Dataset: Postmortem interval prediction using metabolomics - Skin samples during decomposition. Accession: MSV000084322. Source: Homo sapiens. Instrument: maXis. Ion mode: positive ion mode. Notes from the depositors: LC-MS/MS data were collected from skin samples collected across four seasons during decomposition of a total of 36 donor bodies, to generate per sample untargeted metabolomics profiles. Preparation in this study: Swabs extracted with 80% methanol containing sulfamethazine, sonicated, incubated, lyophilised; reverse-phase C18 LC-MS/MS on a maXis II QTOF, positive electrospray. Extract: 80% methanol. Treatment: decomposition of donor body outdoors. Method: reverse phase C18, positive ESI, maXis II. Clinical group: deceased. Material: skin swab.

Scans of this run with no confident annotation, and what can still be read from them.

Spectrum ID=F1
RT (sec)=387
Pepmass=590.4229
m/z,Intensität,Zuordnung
590.422,999,C31H60NO9+ (precursor)
291.238,297,
177.112,230,
574.404,167,
573.395,165,C31H57O9+ (NH3 lost)
379.147,150,
291.209,125,C22H27+
165.092,114,C10H13O2+
283.174,88,C12H27O7+
227.165,86,C13H23O3+
Interpretation: Ion formula probably C31H60NO9+. A better scan would help confirm this.

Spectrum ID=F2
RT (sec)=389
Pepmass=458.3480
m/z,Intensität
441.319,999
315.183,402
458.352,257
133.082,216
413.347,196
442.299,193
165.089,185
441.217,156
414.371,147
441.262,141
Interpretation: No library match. Formula: undetermined. Losses from the precursor: NH3 to 441.319.

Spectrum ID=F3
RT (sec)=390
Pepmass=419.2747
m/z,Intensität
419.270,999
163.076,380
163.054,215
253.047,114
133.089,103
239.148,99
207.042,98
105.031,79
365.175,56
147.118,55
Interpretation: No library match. Formula: undetermined.

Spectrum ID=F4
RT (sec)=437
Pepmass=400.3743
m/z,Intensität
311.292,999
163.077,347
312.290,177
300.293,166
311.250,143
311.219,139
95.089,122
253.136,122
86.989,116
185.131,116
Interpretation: Ion formula probably C24H50NO3+. A better scan would help confirm this.

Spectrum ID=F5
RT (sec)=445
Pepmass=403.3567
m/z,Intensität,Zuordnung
171.139,999,C10H19O2+
385.354,212,
163.078,187,
247.240,176,C18H31+
172.102,148,
179.145,137,C12H19O+
386.328,136,
385.293,127,
172.132,109,
243.210,109,C18H27+
Interpretation: Ion formula probably C27H47O2+. Likely class: Steroids and steroid derivatives.
Structure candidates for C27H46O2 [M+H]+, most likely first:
- 25-Hydroxycholesterol, CC(CCCC(C)(C)O)C1CCC2C3CC=C4CC(O)CCC4(C)C3CCC12C (25%)
- 4beta-hydroxy-cholesterol (LMST01010014), CC(C)CCCC(C)C1CCC2C3CC=C4C(O)C(O)CCC4(C)C3CCC12C (7%)
- 20S-Hydroxycholesterol, CC(C)CCCC(C)(O)C1CCC2C3CC=C4CC(O)CCC4(C)C3CCC21C (5%)
- something else (63%)

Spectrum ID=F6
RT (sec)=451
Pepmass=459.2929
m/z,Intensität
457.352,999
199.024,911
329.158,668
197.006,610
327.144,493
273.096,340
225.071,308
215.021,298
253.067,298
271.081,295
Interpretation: Composition C24H43O8+; not identified further. A better scan would help confirm this. Some main peaks are unassigned, so the spectrum may be mixed.

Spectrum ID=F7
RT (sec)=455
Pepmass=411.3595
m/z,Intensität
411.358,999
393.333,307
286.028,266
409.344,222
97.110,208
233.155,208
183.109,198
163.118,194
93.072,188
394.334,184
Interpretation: Ion formula probably C29H47O+. This ion alone may not settle the call. Some main peaks are unassigned, so the spectrum may be mixed.

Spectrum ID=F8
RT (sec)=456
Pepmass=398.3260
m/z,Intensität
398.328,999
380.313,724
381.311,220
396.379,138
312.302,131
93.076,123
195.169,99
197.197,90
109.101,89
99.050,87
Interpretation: Ion formula probably C23H44NO4+.

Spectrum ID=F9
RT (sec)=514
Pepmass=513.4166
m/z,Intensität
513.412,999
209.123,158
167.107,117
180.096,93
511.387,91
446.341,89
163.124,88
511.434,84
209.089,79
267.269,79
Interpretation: Ion formula probably C28H58NaO6+. This ion alone may not settle the call.

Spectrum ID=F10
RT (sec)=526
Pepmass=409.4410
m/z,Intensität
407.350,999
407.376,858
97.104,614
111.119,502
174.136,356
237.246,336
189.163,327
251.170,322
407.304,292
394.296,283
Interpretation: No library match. Formula: undetermined. Small ions: 111.119 C8H15+.

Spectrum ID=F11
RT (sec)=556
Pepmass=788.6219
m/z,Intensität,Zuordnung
309.277,999,C20H37O2+
626.578,954,C38H76NO5+
262.254,616,C18H32N+
767.594,525,
503.296,454,
626.526,454,
786.574,444,
785.567,399,
608.563,368,C38H74NO4+
785.616,348,
Interpretation: Tentatively the lipid HexCer 38:1;O4 (C44H85NO10, [M+H]+).

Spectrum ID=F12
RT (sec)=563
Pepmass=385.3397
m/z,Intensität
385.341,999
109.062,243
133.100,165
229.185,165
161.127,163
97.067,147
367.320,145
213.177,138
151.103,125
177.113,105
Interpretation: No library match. Formula candidates: C22H45N2O3+ (score 0.11, explains 34%).

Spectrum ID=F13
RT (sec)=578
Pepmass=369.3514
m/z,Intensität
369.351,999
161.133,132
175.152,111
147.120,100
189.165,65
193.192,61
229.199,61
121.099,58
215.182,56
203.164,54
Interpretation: Composition C27H45+; not identified further.
